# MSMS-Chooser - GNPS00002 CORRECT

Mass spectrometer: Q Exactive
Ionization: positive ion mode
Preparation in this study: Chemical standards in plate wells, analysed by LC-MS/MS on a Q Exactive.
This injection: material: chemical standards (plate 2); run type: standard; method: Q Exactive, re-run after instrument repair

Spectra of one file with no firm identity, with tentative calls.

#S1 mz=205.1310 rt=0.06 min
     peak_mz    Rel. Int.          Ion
    205.1314        100.0 C10H18N2NaO+ (precursor)
    196.1312          2.9
    178.1205         68.6 C9H17NNaO+
     84.9604          2.8
     56.9656         19.1
Interpretation: Tentative composition C10H18N2NaO+. This spectrum alone may not be enough to confirm it. Estimated probability 0.78.

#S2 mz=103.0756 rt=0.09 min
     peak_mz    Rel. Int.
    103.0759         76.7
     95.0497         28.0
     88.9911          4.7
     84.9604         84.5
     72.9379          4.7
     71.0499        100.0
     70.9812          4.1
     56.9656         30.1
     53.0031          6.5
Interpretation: Ion C5H11O2+, likely [M+H]+ of C5H10O2; structure open.

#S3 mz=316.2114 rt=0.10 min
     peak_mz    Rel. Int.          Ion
    316.2122        100.0 C16H30NO5+ (precursor)
    216.1233         54.2 C10H18NO4+
    176.0919         12.0  C7H14NO4+
    159.0654         11.7   C7H11O4+
    126.1282          5.0    C8H16N+
    123.1172         22.2     C9H15+
    115.0394          6.2    C5H7O3+
    102.0919         92.4   C5H12NO+
     84.0814          8.1    C5H10N+
     81.0706          7.3      C6H9+
     62.0609          4.4    C2H8NO+
Interpretation: [M+H]+ of C16H29NO5; best candidate, uncertain: COC(=O)CCC(=O)OCCN1C(C)(C)CC(O)CC1(C)C. Class: Fatty Acyls. Estimated probability 0.61.
Structure candidates for C16H29NO5 [M+H]+, most likely first: COC(=O)CCC(=O)OCCN1C(C)(C)CC(O)CC1(C)C, p=0.61 | C=C(CC(=O)OC)OOCCN1C(C)(C)CC(O)CC1(C)C, p=0.07 | COC(=O)CCC(=O)OCCN1C(C)(C)CCC(O)C1(C)C, p=0.05 | other, p=0.27

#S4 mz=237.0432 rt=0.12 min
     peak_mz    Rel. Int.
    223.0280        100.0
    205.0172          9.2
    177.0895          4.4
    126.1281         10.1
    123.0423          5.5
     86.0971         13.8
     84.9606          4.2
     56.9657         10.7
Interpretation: No annotation.

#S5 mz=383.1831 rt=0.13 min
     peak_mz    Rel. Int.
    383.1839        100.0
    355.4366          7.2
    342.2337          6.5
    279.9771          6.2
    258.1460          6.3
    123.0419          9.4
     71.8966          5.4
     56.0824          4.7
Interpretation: Ion formula C21H28NaO5+; adduct and structure open. This ion alone may not settle the call.

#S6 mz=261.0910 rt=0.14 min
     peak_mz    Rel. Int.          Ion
    261.0912        100.0 C18H13O2+ (precursor)
    243.0806         26.6   C18H11O+
    233.0964         33.5   C17H13O+
    222.9408          2.3
    215.0858         44.7    C17H11+
    205.1015         10.6    C16H13+
    204.1729          2.8
    174.8845          2.6
    151.9382          2.6
    149.0233          8.7
    131.0496          2.6     C9H7O+
    125.1095          2.6
    101.9066          2.3
     56.9656          2.4
Interpretation: Ion C18H13O2+, likely [M+H]+ of C18H12O2; structure open. Estimated probability 0.90.

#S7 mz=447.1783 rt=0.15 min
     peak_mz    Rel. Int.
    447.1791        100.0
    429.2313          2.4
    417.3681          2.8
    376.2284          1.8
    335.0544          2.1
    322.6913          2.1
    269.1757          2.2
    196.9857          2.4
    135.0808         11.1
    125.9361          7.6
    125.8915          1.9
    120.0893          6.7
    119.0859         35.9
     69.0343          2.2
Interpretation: Fragments with one fitting formula: 135.0808 C9H11O+, 119.0859 C9H11+.

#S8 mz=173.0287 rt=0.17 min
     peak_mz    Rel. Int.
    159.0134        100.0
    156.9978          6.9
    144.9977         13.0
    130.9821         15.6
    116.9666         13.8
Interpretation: Probably not a sample metabolite as such: magnesium adduct ion, MgC4H6N4ONa+. Estimated probability 0.83.
